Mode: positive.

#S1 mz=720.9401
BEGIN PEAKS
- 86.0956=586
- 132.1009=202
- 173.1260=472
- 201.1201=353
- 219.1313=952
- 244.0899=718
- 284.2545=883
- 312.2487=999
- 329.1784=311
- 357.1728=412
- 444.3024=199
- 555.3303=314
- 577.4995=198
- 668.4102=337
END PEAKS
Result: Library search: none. No confident formula. Fragments with one fitting formula: 86.0956 C5H12N+. Commonly read as 86.0956 (leucine or isoleucine immonium), though other structures fit. Elutes at 7.3 min.

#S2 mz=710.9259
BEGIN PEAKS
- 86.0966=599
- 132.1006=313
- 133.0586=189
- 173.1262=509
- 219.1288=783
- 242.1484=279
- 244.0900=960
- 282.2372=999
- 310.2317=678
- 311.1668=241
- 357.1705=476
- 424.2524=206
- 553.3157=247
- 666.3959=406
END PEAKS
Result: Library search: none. No confident formula. Fragments with one fitting formula: 86.0966 C5H12N+. Commonly read as 86.0966 (leucine or isoleucine immonium), though other structures fit. Elutes at 7.1 min.

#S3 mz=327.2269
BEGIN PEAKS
- 94.0718=36
- 95.0846=40
- 97.0989=36
- 107.0854=79 "C8H11+"
- 111.0796=67
- 121.0985=50
- 123.1149=35
- 135.1156=72
- 153.1248=36 "C8H18NaO+"
- 163.1486=61 "C12H19+"
- 186.2251=42
- 219.2071=66
- 325.2126=42
- 327.2277=999 "C20H32NaO2+ precursor"
END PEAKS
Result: Best ion formula, uncertain: C20H32NaO2+. Another ion of the same compound would help confirm this. (p = 0.82). Elutes at 7.5 min.

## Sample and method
Source given for the study: environmental samples
Acquired on: maXis
Preparation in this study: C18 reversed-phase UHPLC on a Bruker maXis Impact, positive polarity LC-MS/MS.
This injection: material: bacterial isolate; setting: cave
Data set: Cave Bacteria Metabolic Profiling
Keywords: Cave Bacteria
Repository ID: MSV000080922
